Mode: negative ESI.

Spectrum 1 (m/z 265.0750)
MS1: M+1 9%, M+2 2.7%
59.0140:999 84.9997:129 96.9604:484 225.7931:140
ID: Ion formula probably C10H17O6S-. Estimated probability 0.76. RT 1114 s. Energy setting: 77.
Annotated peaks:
- 96.9604 HO4S- (C10H16O2 lost)
- 59.0140 C2H3O2-

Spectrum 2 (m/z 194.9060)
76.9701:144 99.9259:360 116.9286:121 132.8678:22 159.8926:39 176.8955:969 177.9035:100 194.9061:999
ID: Reads as inorganic or metal-containing ion. Estimated probability 0.80. RT 1114 s. Energy setting: 77.

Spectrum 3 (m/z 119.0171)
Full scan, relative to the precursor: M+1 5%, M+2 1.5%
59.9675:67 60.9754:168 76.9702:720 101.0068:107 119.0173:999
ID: Ion formula probably C4H7O2S-. Estimated probability 0.51. RT 1115 s. Energy setting: 77.
Annotated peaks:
- 119.0173 C4H7O2S- (precursor)
- 101.0068 C4H5OS- (H2O lost)
- 76.9702 CHO2S- (C3H6 lost)
- 60.9754 CHOS- (C3H6O lost)

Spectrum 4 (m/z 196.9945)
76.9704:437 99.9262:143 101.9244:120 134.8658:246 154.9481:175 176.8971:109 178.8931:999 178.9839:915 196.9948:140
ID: Reads as inorganic or metal-containing ion. Estimated probability 0.80. The spectrum may be mixed. RT 1115 s. Energy setting: 77.

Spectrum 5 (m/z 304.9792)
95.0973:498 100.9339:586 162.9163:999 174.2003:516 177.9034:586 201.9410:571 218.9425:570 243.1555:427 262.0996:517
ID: Reads as inorganic or metal-containing ion. This scan alone may not settle the call. Estimated probability 0.78. RT 1115 s. Energy setting: 77.

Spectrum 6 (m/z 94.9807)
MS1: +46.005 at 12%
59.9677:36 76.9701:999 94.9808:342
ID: CH3O3S-; most likely CH4O3S as [M-H]-. No structure assigned. This scan alone may not settle the call. Estimated probability 0.72. RT 1116 s. Energy setting: 77.
Possible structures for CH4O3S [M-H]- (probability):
- Methanesulfonic acid, CS(=O)(=O)O: 29%
- C=S(=O)(O)O: 5%
- hydroxymethanesulfinic acid, O=S(O)CO: 3%
- not listed: 63%
Annotated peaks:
- 94.9808 CH3O3S- (precursor)
- 76.9701 CHO2S- (H2O lost)

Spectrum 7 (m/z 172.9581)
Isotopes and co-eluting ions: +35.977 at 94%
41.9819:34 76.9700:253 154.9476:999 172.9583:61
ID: Ion formula probably C2H5O5S2-. This scan alone may not settle the call. Estimated probability 0.87. RT 1116 s. Energy setting: 77.
Annotated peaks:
- 172.9583 C2H5O5S2- (precursor)
- 154.9476 C2H3O4S2- (H2O lost)
- 76.9700 CHO2S- (CH4O3S lost)

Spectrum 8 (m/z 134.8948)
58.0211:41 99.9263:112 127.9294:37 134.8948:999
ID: Reads as inorganic or metal-containing ion. This scan alone may not settle the call. Estimated probability 0.78. RT 1116 s. Energy setting: 77.

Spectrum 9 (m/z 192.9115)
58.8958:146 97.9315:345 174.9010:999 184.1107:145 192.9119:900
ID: Reads as inorganic or metal-containing ion. Estimated probability 0.65. RT 1117 s. Energy setting: 77.

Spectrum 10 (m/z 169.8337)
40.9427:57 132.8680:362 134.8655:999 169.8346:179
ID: Reads as inorganic or metal-containing ion. This scan alone may not settle the call. Estimated probability 0.78. RT 1118 s. Energy setting: 77.

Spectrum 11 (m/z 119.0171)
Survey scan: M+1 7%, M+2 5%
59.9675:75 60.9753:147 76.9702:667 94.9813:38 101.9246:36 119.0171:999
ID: Ion formula probably C4H7O2S-. Class: Sulfonyls. Estimated probability 0.51. RT 1118 s. Energy setting: 77.
Annotated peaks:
- 119.0171 C4H7O2S- (precursor)
- 76.9702 CHO2S- (C3H6 lost)
- 60.9753 CHOS- (C3H6O lost)

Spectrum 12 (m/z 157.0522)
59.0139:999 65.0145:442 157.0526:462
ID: Ion formula C8H5N4-; adduct and structure open. This scan alone may not settle the call. The spectrum may be mixed. RT 1119 s. Energy setting: 77.

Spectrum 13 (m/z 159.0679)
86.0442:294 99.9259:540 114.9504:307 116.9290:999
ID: Reads as inorganic or metal-containing ion. Estimated probability 0.80. The spectrum may be mixed. RT 1119 s. Energy setting: 77.

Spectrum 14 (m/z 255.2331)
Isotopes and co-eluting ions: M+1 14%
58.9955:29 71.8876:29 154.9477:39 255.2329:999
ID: Ion formula C16H31O2-; adduct and structure open. RT 1119 s. Energy setting: 77.

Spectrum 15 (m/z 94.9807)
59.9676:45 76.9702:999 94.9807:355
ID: Ion formula CH3O3S-; adduct and structure open. This scan alone may not settle the call. Estimated probability 0.93. RT 1119 s. Energy setting: 77.
Possible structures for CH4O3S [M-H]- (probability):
- Methanesulfonic acid, CS(=O)(=O)O: 26%
- C=S(=O)(O)O: 3%
- not listed: 71%
Annotated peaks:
- 94.9807 CH3O3S- (precursor)
- 76.9702 CHO2S- (H2O lost)

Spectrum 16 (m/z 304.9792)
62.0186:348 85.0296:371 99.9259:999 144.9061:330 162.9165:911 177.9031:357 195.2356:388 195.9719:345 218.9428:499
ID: Reads as inorganic or metal-containing ion. Estimated probability 0.80. RT 1119 s. Energy setting: 77.

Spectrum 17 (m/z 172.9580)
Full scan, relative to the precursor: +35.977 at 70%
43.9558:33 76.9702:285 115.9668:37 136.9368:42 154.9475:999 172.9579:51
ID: Ion formula probably C2H5O5S2-. This scan alone may not settle the call. Estimated probability 0.87. RT 1120 s. Energy setting: 77.
Annotated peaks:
- 172.9579 C2H5O5S2- (precursor)
- 154.9475 C2H3O4S2- (H2O lost)
- 136.9368 C2HO3S2- (2 H2O lost)
- 76.9702 CHO2S- (CH4O3S lost)

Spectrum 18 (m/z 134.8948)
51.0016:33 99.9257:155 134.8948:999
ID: Reads as inorganic or metal-containing ion. This scan alone may not settle the call. Estimated probability 0.78. RT 1120 s. Energy setting: 77.

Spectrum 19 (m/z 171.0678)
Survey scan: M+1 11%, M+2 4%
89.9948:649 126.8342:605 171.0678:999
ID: Ion formula probably C9H7N4-. This scan alone may not settle the call. RT 1120 s. Energy setting: 77.

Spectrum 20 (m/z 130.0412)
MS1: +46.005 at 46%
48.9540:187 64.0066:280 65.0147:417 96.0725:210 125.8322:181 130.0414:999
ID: C7H4N3-; most likely C7H5N3 as [M-H]-. No structure assigned. Estimated probability 0.88. RT 1120 s. Energy setting: 77.
Possible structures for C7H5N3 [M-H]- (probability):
- 1,4,10-triazabicyclo[5.3.0]deca-2,4,5,7,9-pentaene, C1=Cc2ccnn2C=CN=1: 8%
- 1,4,9-triazabicyclo[5.3.0]deca-2,3,5,7,9-pentaene, C1=Cn2cncc2C=CN=1: 4%
- not listed: 88%
Annotated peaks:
- 130.0414 C7H4N3- (precursor)
- 65.0147 C3HN2- (C4H3N lost)
- 64.0066 C3N2-•

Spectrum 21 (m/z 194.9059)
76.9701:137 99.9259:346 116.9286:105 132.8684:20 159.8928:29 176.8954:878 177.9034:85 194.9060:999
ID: Reads as inorganic or metal-containing ion. Estimated probability 0.80. RT 1120 s. Energy setting: 77.

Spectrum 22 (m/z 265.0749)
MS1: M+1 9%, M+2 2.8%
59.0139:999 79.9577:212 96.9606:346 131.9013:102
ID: C10H17O6S-; most likely C10H18O6S as [M-H]-. No structure assigned. This scan alone may not settle the call. Estimated probability 0.76. RT 1120 s. Energy setting: 77.
Annotated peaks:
- 96.9606 HO4S- (C10H16O2 lost)
- 59.0139 C2H3O2-

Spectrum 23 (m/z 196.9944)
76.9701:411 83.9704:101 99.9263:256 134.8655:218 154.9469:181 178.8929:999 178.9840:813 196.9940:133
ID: Reads as inorganic or metal-containing ion. Estimated probability 0.80. The spectrum may be mixed. RT 1121 s. Energy setting: 77.

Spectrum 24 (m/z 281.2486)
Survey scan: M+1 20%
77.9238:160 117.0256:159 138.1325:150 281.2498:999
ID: Ion formula C18H33O2-; adduct and structure open. RT 1121 s. Energy setting: 77.

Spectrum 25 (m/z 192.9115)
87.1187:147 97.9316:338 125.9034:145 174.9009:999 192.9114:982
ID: Reads as inorganic or metal-containing ion. Estimated probability 0.65. RT 1121 s. Energy setting: 77.

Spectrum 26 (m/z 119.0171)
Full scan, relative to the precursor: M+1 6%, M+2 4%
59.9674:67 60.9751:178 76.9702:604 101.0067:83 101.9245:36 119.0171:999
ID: Ion formula probably C4H7O2S-. Class: Sulfonyls. Estimated probability 0.51. RT 1122 s. Energy setting: 77.
Annotated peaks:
- 119.0171 C4H7O2S- (precursor)
- 101.0067 C4H5OS- (H2O lost)
- 76.9702 CHO2S- (C3H6 lost)
- 60.9751 CHOS- (C3H6O lost)

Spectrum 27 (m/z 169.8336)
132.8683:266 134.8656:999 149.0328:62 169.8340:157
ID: Reads as inorganic or metal-containing ion. This scan alone may not settle the call. Estimated probability 0.78. RT 1122 s. Energy setting: 77.

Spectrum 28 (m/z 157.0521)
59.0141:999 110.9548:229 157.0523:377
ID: Ion formula C8H5N4-; adduct and structure open. This scan alone may not settle the call. The spectrum may be mixed. RT 1123 s. Energy setting: 77.

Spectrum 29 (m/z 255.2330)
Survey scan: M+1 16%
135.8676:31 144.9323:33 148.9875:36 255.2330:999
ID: Ion formula C16H31O2-; adduct and structure open. RT 1123 s. Energy setting: 77.

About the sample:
Organism: Escherichia coli
Mass spectrometer: Thermo Orbitrap Exploris 240
Sample: strain: clinical isolate; material: bacterial cell pellet; time: 0 h; dose: 4x MIC
Project: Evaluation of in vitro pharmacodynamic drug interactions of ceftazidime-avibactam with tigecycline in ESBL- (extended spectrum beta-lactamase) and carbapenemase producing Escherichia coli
